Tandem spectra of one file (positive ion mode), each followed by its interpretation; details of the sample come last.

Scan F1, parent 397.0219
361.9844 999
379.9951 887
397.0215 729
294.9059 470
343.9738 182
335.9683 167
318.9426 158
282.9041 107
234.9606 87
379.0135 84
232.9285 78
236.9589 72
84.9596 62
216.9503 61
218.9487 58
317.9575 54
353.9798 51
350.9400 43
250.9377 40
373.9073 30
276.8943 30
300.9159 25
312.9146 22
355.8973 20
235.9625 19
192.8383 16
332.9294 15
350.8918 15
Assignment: Mass differences fit NH3 to 379.9951, H2O + NH3 to 361.9844. Tentative formulas, best first: C10H14N4O9PS+ 0.20; C11H14ClN4O8S+ 0.08. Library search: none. RT = 0.6 min

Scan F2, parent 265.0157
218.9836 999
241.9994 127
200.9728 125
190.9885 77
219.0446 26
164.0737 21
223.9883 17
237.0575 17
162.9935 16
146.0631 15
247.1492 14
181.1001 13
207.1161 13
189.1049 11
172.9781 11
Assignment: Reads as metal adduct ion. RT = 0.6 min

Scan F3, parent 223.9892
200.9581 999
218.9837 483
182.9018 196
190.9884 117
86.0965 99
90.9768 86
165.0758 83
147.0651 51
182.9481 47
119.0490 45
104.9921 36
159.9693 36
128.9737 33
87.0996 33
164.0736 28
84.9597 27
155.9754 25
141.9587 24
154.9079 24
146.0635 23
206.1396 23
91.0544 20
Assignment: Reads as inorganic or metal-containing ion. RT = 0.6 min

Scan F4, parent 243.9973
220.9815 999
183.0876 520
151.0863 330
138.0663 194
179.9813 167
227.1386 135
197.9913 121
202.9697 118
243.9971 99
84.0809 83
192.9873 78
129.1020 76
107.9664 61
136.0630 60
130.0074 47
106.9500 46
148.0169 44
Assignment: Reads as inorganic or metal-containing ion. A better scan would help confirm this. RT = 0.6 min

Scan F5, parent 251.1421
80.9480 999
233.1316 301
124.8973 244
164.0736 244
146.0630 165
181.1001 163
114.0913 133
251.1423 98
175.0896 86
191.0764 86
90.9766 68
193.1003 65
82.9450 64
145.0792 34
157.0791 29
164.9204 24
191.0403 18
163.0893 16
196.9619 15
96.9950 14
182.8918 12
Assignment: Mass differences fit H2O to 233.1316. Fragments with one fitting formula: 114.0913 C6H12NO+. Formula: undetermined. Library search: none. RT = 0.6 min

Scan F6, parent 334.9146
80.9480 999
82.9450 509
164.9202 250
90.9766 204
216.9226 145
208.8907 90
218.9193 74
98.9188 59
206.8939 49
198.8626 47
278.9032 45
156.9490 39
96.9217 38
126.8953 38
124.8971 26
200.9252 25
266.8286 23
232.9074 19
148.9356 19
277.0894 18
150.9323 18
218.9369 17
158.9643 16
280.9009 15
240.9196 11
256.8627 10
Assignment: Reads as inorganic or metal-containing ion. RT = 0.6 min

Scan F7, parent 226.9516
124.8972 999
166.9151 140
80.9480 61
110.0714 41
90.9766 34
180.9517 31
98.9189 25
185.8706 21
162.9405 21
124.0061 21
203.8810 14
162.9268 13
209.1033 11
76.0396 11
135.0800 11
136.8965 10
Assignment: Reads as inorganic or metal-containing ion. RT = 0.6 min

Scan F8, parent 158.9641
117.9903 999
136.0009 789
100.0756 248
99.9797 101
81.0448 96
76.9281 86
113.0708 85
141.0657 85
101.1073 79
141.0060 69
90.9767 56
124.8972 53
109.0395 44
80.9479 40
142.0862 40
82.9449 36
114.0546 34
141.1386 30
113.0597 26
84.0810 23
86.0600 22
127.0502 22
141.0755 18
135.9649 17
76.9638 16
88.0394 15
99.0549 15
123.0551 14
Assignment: Reads as inorganic or metal-containing ion. A better scan would help confirm this. RT = 0.6 min

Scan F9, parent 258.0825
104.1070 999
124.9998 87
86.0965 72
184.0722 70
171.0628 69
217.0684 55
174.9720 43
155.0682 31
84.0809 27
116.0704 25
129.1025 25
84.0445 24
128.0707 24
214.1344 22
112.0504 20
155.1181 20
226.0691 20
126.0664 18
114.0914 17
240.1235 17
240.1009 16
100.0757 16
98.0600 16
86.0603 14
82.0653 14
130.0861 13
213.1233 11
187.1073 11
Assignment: Tentative formulas, best first: C7H16NO9+ 0.17. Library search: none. RT = 0.6 min

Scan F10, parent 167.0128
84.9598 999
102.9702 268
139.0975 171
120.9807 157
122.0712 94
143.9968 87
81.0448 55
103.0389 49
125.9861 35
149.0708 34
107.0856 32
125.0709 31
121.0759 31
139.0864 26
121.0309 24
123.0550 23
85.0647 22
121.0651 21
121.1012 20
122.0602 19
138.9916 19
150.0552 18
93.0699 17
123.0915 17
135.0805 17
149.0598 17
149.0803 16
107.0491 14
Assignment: Likely calcium adduct ion: CaC5H7N2O2+. RT = 0.6 min

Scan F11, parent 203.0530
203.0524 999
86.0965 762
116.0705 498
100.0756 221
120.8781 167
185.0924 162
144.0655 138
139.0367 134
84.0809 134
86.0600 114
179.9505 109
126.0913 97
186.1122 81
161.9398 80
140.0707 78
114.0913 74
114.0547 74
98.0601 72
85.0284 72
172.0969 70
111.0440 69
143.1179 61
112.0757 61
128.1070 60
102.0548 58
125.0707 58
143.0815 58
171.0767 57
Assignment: Mass differences fit CH2O2 + H2O to 139.0367. Fragments with one fitting formula: 111.0440 C6H7O2+, 98.0601 C5H8NO+. Formula: undetermined. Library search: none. RT = 0.7 min

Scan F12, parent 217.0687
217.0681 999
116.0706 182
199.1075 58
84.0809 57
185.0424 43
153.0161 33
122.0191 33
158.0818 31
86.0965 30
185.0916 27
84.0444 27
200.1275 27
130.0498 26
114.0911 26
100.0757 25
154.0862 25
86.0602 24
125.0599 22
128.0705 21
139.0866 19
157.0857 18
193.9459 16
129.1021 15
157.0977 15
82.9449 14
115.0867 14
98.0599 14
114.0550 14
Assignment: Reads as inorganic or metal-containing ion. A better scan would help confirm this. RT = 0.7 min

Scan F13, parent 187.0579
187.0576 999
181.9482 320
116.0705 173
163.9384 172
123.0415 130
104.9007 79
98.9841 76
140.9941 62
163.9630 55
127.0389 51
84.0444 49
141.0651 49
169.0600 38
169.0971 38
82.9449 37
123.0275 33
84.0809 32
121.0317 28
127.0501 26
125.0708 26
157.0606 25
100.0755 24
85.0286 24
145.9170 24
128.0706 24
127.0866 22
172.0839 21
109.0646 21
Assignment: Tentative composition C6H12NaO5+. A better scan would help confirm this. RT = 0.7 min

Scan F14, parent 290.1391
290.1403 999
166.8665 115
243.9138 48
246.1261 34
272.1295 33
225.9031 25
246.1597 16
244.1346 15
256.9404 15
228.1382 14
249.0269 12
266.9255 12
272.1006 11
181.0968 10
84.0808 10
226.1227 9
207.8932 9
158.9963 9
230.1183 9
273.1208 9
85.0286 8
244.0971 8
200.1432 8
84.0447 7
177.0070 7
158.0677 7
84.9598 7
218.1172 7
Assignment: Mass differences fit H2O to 272.1295, CH2O2 to 244.1346. Fragments with one fitting formula: 85.0286 C4H5O2+, 84.0808 C5H10N+, 84.0447 C4H6NO+. Formula: undetermined. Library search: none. RT = 0.7 min

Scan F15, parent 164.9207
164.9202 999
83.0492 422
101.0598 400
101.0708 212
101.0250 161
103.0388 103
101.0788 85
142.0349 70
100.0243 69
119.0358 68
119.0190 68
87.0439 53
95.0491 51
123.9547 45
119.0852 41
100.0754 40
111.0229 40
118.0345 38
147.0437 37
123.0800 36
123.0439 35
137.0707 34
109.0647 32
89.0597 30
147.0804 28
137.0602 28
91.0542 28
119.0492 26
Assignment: Formula: undetermined. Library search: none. RT = 0.7 min

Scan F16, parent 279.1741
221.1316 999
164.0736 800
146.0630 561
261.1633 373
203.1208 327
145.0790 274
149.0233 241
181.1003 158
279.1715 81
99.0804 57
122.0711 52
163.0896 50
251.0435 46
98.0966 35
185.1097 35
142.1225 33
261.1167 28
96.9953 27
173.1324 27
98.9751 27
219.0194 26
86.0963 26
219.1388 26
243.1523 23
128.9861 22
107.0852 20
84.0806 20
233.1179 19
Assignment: Tentative composition C12H27N2O3S+. RT = 0.8 min.
Peak assignments: m/z 99.0804 C6H11O+ | m/z 145.0790 C6H13N2S+ | m/z 146.0630 C6H12NOS+ | m/z 163.0896 C6H15N2OS+ | m/z 164.0736 C6H14NO2S+ | m/z 181.1003 C6H17N2O2S+ | m/z 203.1208 C9H19N2OS+ | m/z 221.1316 C9H21N2O2S+ | m/z 261.1633 C12H25N2O2S+ | m/z 279.1715 C12H27N2O3S+ (precursor)

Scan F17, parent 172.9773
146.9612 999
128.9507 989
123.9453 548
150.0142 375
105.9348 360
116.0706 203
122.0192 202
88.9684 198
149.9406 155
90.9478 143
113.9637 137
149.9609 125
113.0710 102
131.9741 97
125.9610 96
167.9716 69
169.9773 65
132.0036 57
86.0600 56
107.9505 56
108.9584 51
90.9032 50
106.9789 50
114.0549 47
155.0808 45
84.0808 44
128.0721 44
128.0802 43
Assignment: Reads as inorganic or metal-containing ion. RT = 0.8 min

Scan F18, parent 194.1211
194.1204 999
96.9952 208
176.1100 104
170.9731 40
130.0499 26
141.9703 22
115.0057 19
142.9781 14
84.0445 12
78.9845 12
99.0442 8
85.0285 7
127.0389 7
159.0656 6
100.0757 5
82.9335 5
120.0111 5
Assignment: Mass differences fit H2O to 176.1100. Formula: undetermined. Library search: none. RT = 0.9 min

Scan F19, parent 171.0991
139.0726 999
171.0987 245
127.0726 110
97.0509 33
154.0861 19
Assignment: [M+H]+ of C5H10N6O, probably 2-N-(methoxymethyl)-1,3,5-triazine-2,4,6-triamine, COCNc1nc(N)nc(N)n1. Class: Triazines. RT = 0.9 min.
Possible structures for C5H10N6O [M+H]+ (probability): 2-N-(methoxymethyl)-1,3,5-triazine-2,4,6-triamine, COCNc1nc(N)nc(N)n1: 72% | something else: 28%

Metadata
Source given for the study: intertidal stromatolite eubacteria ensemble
Mass spectrometer: Q Exactive
Study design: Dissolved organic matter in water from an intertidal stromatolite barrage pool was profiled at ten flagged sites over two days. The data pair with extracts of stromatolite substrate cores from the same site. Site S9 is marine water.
Run details: method: C18 reverse phase, positive ESI, Q Exactive; setting: stromatolite barrage pool; extract: methanol (100%); material: pool water (dissolved organic matter); site: S8
Dataset: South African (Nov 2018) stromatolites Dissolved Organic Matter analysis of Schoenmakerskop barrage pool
